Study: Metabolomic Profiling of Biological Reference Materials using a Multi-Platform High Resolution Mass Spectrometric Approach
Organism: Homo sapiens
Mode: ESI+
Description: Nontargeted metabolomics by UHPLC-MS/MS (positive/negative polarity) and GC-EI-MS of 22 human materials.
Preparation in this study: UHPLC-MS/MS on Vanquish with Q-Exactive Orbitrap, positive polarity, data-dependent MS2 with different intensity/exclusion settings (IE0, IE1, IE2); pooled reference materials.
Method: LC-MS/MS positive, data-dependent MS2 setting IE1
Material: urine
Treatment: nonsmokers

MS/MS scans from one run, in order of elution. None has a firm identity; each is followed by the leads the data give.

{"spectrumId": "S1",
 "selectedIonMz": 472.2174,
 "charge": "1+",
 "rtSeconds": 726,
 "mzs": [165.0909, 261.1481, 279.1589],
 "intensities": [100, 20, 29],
 "ann": ["C10H13O2+", "C16H21O3+", "C16H23O4+"]}
Interpretation: Likely alpha-CEHC glucuronide, Cc1c(C)c2c(c(C)c1OC1OC(C(=O)O)C(O)C(O)C1O)CCC(C)(CCC(=O)O)O2 or a close isomer (C22H30O10, [M+NH4]+). (p = 0.86).
Structure candidates for C22H30O10 [M+NH4]+, most likely first: alpha-CEHC glucuronide, Cc1c(C)c2c(c(C)c1OC1OC(C(=O)O)C(O)C(O)C1O)CCC(C)(CCC(=O)O)O2: 18% | none of these: 82%

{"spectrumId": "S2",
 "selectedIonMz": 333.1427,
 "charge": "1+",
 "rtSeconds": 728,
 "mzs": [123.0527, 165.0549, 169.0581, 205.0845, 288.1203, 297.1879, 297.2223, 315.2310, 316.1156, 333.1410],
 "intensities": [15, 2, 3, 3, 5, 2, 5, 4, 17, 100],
 "ann": ["C4H8N2NaO+", "C9H9O3+", "C5H10N2NaO3+", "", "C14H19NNaO4+ loss of CH3NO", "", "", "", "C15H19NNaO5+ loss of NH3", "precursor"]}
Interpretation: Tentative composition C15H22N2NaO5+. A better scan would help confirm this. (p = 0.58)

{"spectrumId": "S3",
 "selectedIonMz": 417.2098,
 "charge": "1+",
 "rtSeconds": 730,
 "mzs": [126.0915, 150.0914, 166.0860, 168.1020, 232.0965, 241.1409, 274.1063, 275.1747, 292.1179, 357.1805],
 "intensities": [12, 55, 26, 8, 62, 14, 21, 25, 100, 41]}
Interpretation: Low-mass fragments fit 168.1020 C9H14NO2+, 150.0914 C9H12NO+, 126.0915 C7H12NO+.
